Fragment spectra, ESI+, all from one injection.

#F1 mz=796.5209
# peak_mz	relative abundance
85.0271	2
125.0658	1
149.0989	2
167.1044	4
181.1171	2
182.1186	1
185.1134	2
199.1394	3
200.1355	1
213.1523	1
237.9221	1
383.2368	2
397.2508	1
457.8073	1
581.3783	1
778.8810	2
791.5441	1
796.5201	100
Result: Composition C43H74NO12+; not identified further. A better scan would help confirm this. RT = 3.4 min

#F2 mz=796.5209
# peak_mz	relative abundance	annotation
67.0539	1	C5H7+
83.0830	2
87.0462	3
125.0938	1
135.1218	1
153.1234	1
164.1561	2
167.1070	1	C10H15O2+
168.1044	1
181.1195	6
185.1126	3
199.1311	20	C11H19O3+
200.1320	2
365.1825	1
383.2387	8
384.2398	1
398.2770	1
399.3452	1	C24H47O4+
407.3108	1	C25H43O4+
420.2576	1	C20H38NO8+
780.4821	1
796.5218	100	C43H74NO12+ precursor
Result: Ion C43H74NO12+, likely [M+NH4]+ of C43H70O12; structure open. A better scan would help confirm this. (p = 0.82). RT = 3.4 min.
Structure candidates for C43H70O12 [M+NH4]+, most likely first: Trinactin, CCC1CC2CCC(O2)C(C)C(=O)OC(CC)CC2CCC(O2)C(C)C(=O)OC(CC)CC2CCC(O2)C(C)C(=O)OC(C)CC2CCC(O2)C(C)C(=O)O1: 0.29 | CCC1CC2CCC(O2)C(C)C(=O)OC(C)CC2CCC(O2)C(C)C(=O)OC(C(C)C)CC2CCC(O2)C(C)C(=O)OC(C)CC2CCC(O2)C(C)C(=O)O1: 0.28 | none of these: 0.43

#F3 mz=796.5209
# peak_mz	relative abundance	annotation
59.0473	3
111.0797	1	C7H11O+
167.1076	2	C10H15O2+
181.1260	6
182.1183	1	C10H16NO2+
185.1166	4	C10H17O3+
199.1297	3
257.2449	1	C16H33O2+
291.2127	1
301.2625	1
327.7657	2
374.2551	2	C19H36NO6+
376.1985	1	C17H30NO8+
383.2442	5
388.2567	1
414.6901	1
504.2667	1
559.9863	1
796.5191	100	C43H74NO12+ precursor
Result: Composition C43H74NO12+; not identified further. (p = 0.93). RT = 3.4 min

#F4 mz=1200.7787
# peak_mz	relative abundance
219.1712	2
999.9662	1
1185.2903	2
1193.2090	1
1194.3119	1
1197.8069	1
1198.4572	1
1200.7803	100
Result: Ion formula probably C73H108NaO12+. The selected precursor is its M+1 isotope peak. RT = 3.4 min

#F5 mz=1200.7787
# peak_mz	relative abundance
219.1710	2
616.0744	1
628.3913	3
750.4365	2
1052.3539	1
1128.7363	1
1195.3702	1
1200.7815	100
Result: Ion formula probably C73H108NaO12+. The selected precursor is its M+1 isotope peak. RT = 3.4 min

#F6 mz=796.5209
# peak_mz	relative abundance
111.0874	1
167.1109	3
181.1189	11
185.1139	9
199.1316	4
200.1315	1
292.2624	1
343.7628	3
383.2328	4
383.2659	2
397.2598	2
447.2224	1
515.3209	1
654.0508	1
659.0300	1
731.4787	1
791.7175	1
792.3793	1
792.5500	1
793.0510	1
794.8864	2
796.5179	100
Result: Composition C43H74NO12+; not identified further. RT = 3.4 min

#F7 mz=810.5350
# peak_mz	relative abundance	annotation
55.0531	1	C4H7+
117.0922	1	C6H13O2+
125.0904	2
199.1369	3
204.8485	1
213.1431	1
365.2312	1	C21H33O5+
383.2455	1
397.2535	4
810.5347	100	C44H76NO12+ precursor
Result: Ion formula probably C44H76NO12+. (p = 0.63). RT = 3.5 min

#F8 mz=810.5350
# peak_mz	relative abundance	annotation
57.0714	8
59.0497	19	C3H7O+
81.0684	5	C6H9+
87.0432	5	C4H7O2+
89.0597	8
113.1281	7
117.0902	10	C6H13O2+
132.1030	5
135.1003	6	C6H15O3+
175.1365	5
181.1207	7	C11H17O2+
199.1345	12
213.1457	7	C12H21O3+
233.1734	5	C12H25O4+
272.2598	5	C16H34NO2+
298.7345	12
299.2397	5
301.2145	21	C20H29O2+
330.2333	9
357.2794	9	C24H37O2+
803.5563	5
810.5381	100	C44H76NO12+ precursor
Result: Composition C44H76NO12+; not identified further. A better scan would help confirm this. (p = 0.94). RT = 3.6 min

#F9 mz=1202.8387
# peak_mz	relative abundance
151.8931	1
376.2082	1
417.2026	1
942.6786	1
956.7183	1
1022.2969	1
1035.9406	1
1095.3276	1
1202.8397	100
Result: Ion formula probably C62H112N11O12+. (p = 0.56). RT = 3.6 min

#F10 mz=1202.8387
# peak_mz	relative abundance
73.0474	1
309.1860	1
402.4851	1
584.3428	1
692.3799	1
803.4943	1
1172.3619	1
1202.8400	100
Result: Ion formula probably C62H112N11O12+. RT = 3.6 min

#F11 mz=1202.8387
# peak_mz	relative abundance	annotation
57.0325	2	C3H5O+
130.0880	1
157.1250	1
175.1395	1
233.1784	1
380.2110	1
419.2177	1
570.1620	1
585.4863	1
595.3267	1
722.3629	1
956.7032	1
1055.7578	1
1057.7646	1
1202.8387	100	C62H112N11O12+ precursor
Result: Ion formula probably C62H112N11O12+. (p = 0.60). RT = 3.6 min

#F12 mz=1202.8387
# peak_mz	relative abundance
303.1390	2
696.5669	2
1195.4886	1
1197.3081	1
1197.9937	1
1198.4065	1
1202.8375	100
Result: Ion formula probably C62H112N11O12+. (p = 0.69). RT = 3.6 min

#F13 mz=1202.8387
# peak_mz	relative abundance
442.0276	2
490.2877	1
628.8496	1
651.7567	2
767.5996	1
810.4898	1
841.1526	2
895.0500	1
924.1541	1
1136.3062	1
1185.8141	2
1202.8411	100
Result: Ion formula probably C62H112N11O12+. RT = 3.6 min

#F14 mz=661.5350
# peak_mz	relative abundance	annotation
57.0319	3	C3H5O+
57.0691	4	C4H9+
59.0474	7	C3H7O+
117.0891	5	C6H13O2+
125.0423	1
157.0935	1
261.1683	6	C13H25O5+
286.2108	1
293.1629	2
294.2107	2
319.2091	2	C16H31O6+
329.3121	1
419.6838	1
477.3680	1
494.2617	1
496.2628	2
544.3054	1
551.3186	1
607.3771	2
644.4063	2
659.6171	2
661.5370	100	C39H74NaO6+ precursor
Result: Ion formula probably C39H74NaO6+. A better scan would help confirm this. (p = 0.74). RT = 3.6 min

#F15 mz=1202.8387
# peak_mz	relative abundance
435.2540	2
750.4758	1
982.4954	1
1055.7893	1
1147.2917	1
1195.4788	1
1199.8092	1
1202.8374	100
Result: Ion formula probably C62H112N11O12+. (p = 0.56). RT = 3.7 min

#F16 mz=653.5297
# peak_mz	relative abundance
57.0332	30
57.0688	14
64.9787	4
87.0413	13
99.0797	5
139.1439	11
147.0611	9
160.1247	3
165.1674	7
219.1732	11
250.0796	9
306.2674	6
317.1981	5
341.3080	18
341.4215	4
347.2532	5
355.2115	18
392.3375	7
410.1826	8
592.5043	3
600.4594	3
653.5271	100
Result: Fragments with one fitting formula: 57.0688 C4H9+, 57.0332 C3H5O+. No confident formula. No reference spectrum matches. RT = 3.7 min

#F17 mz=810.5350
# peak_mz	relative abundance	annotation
55.0545	1	C4H7+
67.0535	2	C5H7+
83.0501	5	C5H7O+
94.0111	1
129.1079	1
139.1059	1
181.1183	6
182.1278	1
199.1314	1	C11H19O3+
213.1466	2	C12H21O3+
314.2220	1
350.7609	1
383.2390	1
384.2331	1
397.2120	1	C28H29O2+
398.2619	1
595.3794	1	C33H55O9+
662.5497	2
676.9133	1
676.9768	2
795.1399	1
810.5345	100	C44H76NO12+ precursor
Result: Ion C44H76NO12+, likely [M+NH4]+ of C44H72O12; structure open. (p = 0.70). RT = 3.7 min.
Structure candidates for C44H72O12 [M+NH4]+, most likely first: Tetranactin, CCC1CC2CCC(O2)C(C)C(=O)OC(CC)CC2CCC(O2)C(C)C(=O)OC(CC)CC2CCC(O2)C(C)C(=O)OC(CC)CC2CCC(O2)C(C)C(=O)O1: 0.30 | CCC1CC2CCC(O2)C(C)C(=O)OC(C(C)C)CC2CCC(O2)C(C)C(=O)OC(CC)CC2CCC(O2)C(C)C(=O)OC(C)CC2CCC(O2)C(C)C(=O)O1: 0.14 | CCC1CC2CCC(O2)C(C)C(=O)OC(C)CC2CCC(O2)C(C)C(=O)OC(C(C)C)CC2CCC(O2)C(C)C(=O)OC(CC)CC2CCC(O2)C(C)C(=O)O1: 0.13 | CCC1CC2CCC(O2)C(C)C(=O)CC(CC)OC2CCC(O2)C(C)C(=O)OC(CC)CC2CCC(O2)C(C)C(=O)OC(CC)CC2CCC(O2)C(C)C(=O)O1: 0.05 | none of these: 0.38

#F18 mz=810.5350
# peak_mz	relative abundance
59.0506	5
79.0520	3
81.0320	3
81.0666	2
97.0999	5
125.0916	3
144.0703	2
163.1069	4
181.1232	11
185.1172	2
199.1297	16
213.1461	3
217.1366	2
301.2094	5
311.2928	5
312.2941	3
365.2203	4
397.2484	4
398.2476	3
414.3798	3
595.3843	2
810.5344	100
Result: Ion formula probably C44H76NO12+. RT = 3.7 min

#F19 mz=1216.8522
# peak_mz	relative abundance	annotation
87.0413	1
154.0824	1
237.1175	1
273.9208	1
402.2348	1
437.2323	1
663.0693	1
683.3707	1
797.4373	1	C36H61N8O12+
823.6672	1
838.4666	1	C38H64N9O12+
878.7203	1
968.6788	1
1023.7689	1
1025.7770	1
1069.7677	1
1070.8229	1
1070.8657	1
1071.7928	1
1131.8416	1
1171.8192	1
1216.8539	100	C63H114N11O12+ precursor
Result: Ion formula probably C63H114N11O12+. (p = 0.60). RT = 3.7 min.
Structure candidates for C63H113N11O12 [M+H]+, most likely first: Alisporivir, CC=CCC(C)C(O)C1C(=O)NC(CC)C(=O)N(C)C(C)C(=O)N(CC)C(C(C)C)C(=O)NC(C(C)C)C(=O)N(C)C(CC(C)C)C(=O)NC(C)C(=O)NC(C)C(=O)N(C)C(CC(C)C)C(=O)N(C)C(CC(C)C)C(=O)N(C)C(C(C)C)C(=O)N1C: 0.36 | CC=CCC(C)C(O)C1C(=O)NC(CC)C(=O)N(C)CC(=O)N(C)C(CC(C)C)C(=O)NC(C(C)C)C(=O)N(C)C(CC(C)C)C(=O)NC(C)C(=O)N(C)C(C)C(=O)N(C)C(CC(C)C)C(=O)N(C)C(CC(C)C)C(=O)N(C)C(C(C)C)C(=O)N1C: 0.04 | none of these: 0.60

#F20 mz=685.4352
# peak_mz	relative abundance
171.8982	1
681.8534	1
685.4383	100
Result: Composition C42H63NaO4P+; not identified further. This ion alone may not settle the call. RT = 3.7 min

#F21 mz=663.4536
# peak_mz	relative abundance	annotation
57.0704	15	C4H9+ (*C(C)(C)C)
58.0760	2
251.0445	3
251.0592	3
307.1072	3
327.0750	7	C18H16O4P+
327.2161	2
363.1747	2
383.1408	17	C22H24O4P+
384.1440	3
439.2058	46	C26H32O4P+
440.2072	13
441.2031	2
495.2687	100	C30H40O4P+
495.7152	1
496.2665	38
497.2712	11
551.3298	22	C34H48O4P+
552.3361	8
553.3235	3
Result: Likely Tris(2,4-di-tert-butylphenyl)phosphate, CC(C)(C)c1ccc(OP(=O)(Oc2ccc(C(C)(C)C)cc2C(C)(C)C)Oc2ccc(C(C)(C)C)cc2C(C)(C)C)c(C(C)(C)C)c1 (C42H63O4P, [M+H]+). Class: Organic phosphoric acids and derivatives. (p = 0.82). RT = 3.7 min.
Structure candidates for C42H63O4P [M+H]+, most likely first: Tris(2,4-di-tert-butylphenyl)phosphate, CC(C)(C)c1ccc(OP(=O)(Oc2ccc(C(C)(C)C)cc2C(C)(C)C)Oc2ccc(C(C)(C)C)cc2C(C)(C)C)c(C(C)(C)C)c1: 0.82 | none of these: 0.18

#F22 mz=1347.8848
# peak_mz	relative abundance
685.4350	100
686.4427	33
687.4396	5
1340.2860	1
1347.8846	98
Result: Composition C84H126NaO8P2+; not identified further. This ion alone may not settle the call. Much of the strong signal is not assigned to this ion. RT = 3.7 min

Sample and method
Species: Antarctic bacteria
Instrument: Agilent QTOF
Title: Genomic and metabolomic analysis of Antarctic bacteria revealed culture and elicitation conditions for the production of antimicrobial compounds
Keywords: Metabolome, Antarctic, Bacteria
